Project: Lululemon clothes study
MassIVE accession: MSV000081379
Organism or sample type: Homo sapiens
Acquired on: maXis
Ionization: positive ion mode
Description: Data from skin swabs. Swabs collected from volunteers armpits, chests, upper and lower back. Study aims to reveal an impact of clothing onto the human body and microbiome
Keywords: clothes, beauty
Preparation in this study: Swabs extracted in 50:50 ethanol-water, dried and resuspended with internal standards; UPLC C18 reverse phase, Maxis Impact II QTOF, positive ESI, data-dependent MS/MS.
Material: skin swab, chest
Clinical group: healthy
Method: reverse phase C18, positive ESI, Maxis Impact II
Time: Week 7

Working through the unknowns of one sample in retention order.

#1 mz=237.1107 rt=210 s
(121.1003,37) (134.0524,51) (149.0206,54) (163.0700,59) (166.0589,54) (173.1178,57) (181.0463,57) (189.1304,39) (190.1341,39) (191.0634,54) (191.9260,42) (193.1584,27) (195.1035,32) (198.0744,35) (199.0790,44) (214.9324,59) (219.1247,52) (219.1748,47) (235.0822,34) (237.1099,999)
Tentative composition C11H18NaO4+. Another ion of the same compound would help confirm this.

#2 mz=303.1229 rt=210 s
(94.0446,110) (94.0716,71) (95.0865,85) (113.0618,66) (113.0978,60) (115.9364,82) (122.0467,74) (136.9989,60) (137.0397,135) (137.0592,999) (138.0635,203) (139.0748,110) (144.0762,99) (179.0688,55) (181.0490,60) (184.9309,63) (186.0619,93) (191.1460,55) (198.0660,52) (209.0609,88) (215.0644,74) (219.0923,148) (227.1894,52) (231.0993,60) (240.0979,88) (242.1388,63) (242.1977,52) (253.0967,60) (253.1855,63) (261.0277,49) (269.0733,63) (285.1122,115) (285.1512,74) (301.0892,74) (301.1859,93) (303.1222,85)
Tentative composition C17H19O5+. (p = 0.59).
Peak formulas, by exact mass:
  95.0865: C7H11+
  113.0978: C7H13O+
  137.0592: C8H9O2+
  139.0748: C8H11O2+
  179.0688: C10H11O3+
  181.0490: C9H9O4+
  209.0609: C14H9O2+ (C3H10O3 lost)
  231.0993: C14H15O3+ (C3H4O2 lost)
  285.1122: C17H17O4+ (H2O lost)
  303.1222: C17H19O5+ precursor

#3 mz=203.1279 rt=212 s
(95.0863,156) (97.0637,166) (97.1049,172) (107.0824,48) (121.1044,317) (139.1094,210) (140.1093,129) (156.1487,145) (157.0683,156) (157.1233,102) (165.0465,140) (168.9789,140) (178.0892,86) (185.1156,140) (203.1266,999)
C10H19O4+; most likely C10H18O4 as [M+H]+. No structure assigned.

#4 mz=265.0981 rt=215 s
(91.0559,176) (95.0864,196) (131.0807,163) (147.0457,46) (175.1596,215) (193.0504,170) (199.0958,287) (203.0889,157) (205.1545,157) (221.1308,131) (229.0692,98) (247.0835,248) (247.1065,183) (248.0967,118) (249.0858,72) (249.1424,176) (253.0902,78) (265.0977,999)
Tentative composition C16H13N2O2+. A better scan would help confirm this.

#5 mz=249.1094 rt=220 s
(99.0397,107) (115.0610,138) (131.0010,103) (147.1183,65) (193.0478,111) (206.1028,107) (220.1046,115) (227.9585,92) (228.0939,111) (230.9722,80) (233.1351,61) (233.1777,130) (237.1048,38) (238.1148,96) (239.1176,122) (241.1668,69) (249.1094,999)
Tentative composition C12H18NaO4+. Another ion of the same compound would help confirm this.

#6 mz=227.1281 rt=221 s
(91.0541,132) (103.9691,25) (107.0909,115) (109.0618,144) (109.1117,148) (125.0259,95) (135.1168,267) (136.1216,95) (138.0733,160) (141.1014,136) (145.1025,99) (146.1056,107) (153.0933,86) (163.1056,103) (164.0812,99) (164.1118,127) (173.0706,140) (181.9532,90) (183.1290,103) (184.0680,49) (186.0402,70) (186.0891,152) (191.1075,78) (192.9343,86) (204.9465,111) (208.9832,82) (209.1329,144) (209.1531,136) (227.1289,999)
Ion formula C12H19O4+; adduct and structure open. A better scan would help confirm this. Some main peaks are unassigned, so the spectrum may be mixed.

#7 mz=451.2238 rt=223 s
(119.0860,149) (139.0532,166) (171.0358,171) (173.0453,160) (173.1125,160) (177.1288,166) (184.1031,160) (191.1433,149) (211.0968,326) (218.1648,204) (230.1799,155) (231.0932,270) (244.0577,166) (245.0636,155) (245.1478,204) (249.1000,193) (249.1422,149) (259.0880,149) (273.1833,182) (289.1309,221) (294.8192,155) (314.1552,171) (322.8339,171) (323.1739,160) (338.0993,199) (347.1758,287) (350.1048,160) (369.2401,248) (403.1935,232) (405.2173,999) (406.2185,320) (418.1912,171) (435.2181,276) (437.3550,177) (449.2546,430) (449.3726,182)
Precursor loses CH2O2 to 405.2173.

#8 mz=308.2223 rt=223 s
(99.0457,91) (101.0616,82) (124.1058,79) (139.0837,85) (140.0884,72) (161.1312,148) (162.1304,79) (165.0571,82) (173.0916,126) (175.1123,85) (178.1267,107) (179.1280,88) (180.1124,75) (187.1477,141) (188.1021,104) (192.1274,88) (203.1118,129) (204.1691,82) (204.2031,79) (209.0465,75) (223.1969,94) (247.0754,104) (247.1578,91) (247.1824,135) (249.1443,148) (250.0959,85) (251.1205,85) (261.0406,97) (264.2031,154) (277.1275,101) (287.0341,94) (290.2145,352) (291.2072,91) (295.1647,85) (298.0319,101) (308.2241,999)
Tentative composition C18H30NO3+. A better scan would help confirm this.

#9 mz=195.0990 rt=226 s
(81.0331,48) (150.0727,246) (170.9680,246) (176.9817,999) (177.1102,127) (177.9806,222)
Tentative composition C9H16NaO3+. A better scan would help confirm this. Some main peaks are unassigned, so the spectrum may be mixed.

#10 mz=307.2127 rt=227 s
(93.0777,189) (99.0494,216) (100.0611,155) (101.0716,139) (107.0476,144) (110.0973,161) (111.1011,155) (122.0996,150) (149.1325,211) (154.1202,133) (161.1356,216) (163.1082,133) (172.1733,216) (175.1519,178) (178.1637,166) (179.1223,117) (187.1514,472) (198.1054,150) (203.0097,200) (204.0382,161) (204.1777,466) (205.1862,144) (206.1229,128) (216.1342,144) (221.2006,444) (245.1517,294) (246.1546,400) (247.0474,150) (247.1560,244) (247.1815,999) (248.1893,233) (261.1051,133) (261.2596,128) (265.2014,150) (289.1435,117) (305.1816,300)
Precursor loses C2H2O to 265.2014. Small ions: 110.0973 C7H12N+, 101.0716 C4H9N2O+.

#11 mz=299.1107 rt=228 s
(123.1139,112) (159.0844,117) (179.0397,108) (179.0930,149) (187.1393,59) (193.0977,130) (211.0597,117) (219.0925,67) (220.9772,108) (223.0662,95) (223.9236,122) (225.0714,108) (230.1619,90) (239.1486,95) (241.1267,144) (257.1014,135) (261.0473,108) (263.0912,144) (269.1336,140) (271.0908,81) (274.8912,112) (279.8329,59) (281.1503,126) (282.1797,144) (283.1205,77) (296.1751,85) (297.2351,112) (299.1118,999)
Ion formula C12H20NaO7+; adduct and structure open. Another ion of the same compound would help confirm this.

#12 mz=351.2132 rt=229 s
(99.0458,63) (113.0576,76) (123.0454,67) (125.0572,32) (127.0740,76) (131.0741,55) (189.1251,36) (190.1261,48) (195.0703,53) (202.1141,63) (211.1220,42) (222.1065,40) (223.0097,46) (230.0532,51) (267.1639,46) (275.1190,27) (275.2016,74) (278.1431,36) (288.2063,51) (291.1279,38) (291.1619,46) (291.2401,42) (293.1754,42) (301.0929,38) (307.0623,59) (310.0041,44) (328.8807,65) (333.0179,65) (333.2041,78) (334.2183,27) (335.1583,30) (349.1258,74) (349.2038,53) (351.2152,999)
Tentative composition C20H31O5+. A better scan would help confirm this.

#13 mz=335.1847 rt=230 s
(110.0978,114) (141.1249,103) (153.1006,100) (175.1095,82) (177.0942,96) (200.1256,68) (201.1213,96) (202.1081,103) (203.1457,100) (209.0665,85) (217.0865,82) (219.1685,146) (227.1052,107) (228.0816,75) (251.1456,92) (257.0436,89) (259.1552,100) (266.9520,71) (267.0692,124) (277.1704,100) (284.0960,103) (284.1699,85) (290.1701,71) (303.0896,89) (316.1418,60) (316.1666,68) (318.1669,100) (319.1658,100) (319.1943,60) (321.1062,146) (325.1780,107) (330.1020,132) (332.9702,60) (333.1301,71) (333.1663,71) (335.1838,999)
Tentative composition C17H28NaO5+. Another ion of the same compound would help confirm this.

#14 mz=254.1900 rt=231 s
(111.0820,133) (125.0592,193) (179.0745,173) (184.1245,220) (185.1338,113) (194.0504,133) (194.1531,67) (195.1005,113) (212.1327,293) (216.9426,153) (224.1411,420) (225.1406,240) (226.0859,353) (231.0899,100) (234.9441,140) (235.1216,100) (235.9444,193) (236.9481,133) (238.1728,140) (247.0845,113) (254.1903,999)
Tentative composition C18H24N+. A better scan would help confirm this.

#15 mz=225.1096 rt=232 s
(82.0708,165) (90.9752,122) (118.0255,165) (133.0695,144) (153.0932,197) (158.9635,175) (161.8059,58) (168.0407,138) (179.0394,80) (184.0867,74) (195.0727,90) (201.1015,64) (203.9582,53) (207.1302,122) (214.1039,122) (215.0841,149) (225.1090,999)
Ion formula C10H18NaO4+; adduct and structure open. Another ion of the same compound would help confirm this.

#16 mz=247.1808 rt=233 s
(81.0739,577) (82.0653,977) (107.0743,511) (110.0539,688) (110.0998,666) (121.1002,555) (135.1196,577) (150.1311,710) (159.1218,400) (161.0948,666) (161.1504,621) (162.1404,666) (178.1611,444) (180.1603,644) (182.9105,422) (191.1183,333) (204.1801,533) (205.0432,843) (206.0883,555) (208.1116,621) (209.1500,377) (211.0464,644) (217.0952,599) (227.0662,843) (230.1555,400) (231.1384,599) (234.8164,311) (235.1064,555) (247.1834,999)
Tentative composition C15H23N2O+. Another ion of the same compound would help confirm this. Some main peaks are unassigned, so the spectrum may be mixed.
